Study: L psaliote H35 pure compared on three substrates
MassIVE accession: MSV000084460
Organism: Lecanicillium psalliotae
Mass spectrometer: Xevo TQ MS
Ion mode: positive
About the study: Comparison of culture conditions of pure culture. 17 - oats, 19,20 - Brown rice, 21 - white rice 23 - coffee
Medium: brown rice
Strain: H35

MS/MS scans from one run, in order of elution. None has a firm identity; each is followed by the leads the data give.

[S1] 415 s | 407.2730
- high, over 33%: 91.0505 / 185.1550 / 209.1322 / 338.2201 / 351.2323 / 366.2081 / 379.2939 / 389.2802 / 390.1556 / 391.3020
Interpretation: Unassigned.

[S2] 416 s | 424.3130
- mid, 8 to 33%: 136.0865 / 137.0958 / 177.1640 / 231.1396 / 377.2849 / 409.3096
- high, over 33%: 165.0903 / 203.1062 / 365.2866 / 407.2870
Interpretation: Losses from the precursor: NH3 to 407.2870. Small ions: 136.0865 C7H10N3+.

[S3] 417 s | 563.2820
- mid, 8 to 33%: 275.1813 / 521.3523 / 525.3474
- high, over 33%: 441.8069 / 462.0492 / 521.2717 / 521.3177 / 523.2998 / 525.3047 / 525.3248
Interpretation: Losses from the precursor: C2H2O to 521.2717.

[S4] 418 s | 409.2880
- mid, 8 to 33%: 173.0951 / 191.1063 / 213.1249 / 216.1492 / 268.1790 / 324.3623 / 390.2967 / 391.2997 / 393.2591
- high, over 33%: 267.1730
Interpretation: No annotation.

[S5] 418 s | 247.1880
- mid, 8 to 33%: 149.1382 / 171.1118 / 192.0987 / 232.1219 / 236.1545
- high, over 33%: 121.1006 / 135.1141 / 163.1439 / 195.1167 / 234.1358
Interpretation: Not annotated.

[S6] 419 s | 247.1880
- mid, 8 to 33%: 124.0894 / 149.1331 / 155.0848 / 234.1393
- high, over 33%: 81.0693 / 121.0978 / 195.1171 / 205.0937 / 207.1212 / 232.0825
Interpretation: Not annotated.

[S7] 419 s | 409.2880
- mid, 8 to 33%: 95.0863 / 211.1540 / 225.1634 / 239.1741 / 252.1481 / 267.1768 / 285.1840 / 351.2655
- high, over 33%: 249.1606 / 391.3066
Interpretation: Small ions: 95.0863 C7H11+.

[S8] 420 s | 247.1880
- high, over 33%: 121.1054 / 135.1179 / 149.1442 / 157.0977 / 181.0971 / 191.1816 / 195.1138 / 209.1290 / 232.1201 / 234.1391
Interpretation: Unassigned.

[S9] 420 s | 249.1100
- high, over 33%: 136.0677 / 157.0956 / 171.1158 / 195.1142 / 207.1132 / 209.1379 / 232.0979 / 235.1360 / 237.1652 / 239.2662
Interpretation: Unknown.

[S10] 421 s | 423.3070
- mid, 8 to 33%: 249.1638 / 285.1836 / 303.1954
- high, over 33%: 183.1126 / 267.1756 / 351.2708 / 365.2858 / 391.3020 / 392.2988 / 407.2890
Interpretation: Unknown.

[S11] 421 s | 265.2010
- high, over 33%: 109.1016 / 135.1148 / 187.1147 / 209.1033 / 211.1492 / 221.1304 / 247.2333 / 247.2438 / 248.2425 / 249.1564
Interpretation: Unassigned.

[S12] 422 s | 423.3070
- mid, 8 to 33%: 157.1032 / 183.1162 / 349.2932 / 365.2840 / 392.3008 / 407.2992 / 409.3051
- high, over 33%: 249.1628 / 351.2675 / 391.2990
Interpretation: Not annotated.

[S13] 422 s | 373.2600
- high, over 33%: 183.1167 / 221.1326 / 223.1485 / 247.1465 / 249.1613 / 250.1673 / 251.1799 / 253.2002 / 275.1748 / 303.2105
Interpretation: Unassigned.

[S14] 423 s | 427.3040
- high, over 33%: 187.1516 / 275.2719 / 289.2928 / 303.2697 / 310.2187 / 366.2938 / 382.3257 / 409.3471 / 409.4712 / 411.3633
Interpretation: No annotation.

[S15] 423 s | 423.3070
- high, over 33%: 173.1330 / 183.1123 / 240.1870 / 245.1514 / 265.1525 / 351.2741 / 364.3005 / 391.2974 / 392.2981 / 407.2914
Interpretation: Small ions: 173.1330 C13H17+.

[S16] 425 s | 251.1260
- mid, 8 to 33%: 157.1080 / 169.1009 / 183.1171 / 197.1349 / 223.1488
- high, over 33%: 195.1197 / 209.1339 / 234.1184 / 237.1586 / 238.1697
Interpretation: Unassigned.

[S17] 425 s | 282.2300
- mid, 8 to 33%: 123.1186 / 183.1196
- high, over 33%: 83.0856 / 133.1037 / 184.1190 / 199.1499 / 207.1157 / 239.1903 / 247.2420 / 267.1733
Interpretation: Unknown.

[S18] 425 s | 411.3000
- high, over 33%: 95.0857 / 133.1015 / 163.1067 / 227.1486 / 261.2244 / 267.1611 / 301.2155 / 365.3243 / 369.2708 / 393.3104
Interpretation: Small ions: 133.1015 C10H13+, 95.0857 C7H11+.

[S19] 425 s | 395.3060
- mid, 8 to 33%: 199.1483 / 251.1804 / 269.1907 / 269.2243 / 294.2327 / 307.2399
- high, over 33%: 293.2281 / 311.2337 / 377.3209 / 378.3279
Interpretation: No annotation.

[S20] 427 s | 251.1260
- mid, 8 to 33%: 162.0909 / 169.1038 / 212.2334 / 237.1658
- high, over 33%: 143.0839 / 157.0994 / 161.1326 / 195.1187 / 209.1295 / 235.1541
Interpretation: Tentative composition C12H20NaO4+.

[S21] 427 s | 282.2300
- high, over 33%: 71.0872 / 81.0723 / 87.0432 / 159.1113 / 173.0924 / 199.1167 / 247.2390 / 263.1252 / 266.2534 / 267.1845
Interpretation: Unknown.

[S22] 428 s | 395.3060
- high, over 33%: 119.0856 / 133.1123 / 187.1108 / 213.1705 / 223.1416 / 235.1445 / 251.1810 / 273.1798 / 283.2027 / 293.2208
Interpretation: Small ions: 119.0856 C9H11+.

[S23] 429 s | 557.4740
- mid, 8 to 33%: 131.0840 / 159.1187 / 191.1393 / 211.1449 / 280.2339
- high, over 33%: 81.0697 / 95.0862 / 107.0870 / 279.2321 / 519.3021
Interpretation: Small ions: 95.0862 C7H11+, 81.0697 C6H9+.

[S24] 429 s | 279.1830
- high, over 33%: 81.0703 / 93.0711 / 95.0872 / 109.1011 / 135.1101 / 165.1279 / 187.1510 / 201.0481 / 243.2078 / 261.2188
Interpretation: Small ions: 109.1011 C8H13+, 81.0703 C6H9+.

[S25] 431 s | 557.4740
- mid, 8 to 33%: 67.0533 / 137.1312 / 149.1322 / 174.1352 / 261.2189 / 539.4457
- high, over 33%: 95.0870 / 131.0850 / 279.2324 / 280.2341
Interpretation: Small ions: 174.1352 C6H16N5O+, 149.1322 C11H17+.

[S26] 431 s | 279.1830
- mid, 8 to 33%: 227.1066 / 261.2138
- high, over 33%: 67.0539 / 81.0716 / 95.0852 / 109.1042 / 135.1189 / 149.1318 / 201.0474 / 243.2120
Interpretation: Small ions: 95.0852 C7H11+, 67.0539 C5H7+.

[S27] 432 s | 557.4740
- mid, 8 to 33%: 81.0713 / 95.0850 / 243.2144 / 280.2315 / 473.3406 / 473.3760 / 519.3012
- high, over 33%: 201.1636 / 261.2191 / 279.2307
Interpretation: Small ions: 95.0850 C7H11+.

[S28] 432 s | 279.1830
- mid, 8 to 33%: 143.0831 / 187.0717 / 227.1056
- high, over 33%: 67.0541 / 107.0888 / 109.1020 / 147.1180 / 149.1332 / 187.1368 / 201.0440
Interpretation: Small ions: 149.1332 C11H17+, 109.1020 C8H13+, 67.0541 C5H7+.

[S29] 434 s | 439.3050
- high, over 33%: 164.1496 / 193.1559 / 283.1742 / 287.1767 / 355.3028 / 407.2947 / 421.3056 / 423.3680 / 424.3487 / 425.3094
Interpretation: No annotation.

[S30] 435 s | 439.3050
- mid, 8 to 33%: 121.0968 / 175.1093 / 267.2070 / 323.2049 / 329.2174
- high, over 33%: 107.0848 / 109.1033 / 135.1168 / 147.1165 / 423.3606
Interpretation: Small ions: 147.1165 C11H15+, 135.1168 C10H15+, 121.0968 C4H13N2O2+.

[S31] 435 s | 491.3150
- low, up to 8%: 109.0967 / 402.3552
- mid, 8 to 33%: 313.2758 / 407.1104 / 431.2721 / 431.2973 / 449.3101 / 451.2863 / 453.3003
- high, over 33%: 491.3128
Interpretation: Tentative composition C30H44NaO4+. A better scan would help confirm this.

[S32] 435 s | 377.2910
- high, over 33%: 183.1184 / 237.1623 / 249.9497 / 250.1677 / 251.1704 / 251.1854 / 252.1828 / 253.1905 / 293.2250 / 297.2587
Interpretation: No annotation.

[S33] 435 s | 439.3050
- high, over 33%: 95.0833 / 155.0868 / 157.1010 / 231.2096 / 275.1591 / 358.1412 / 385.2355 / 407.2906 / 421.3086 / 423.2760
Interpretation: Small ions: 157.1010 C12H13+.

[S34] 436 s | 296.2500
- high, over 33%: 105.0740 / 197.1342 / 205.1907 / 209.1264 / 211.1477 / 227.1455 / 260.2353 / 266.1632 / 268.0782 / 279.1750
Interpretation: No confident match or formula.
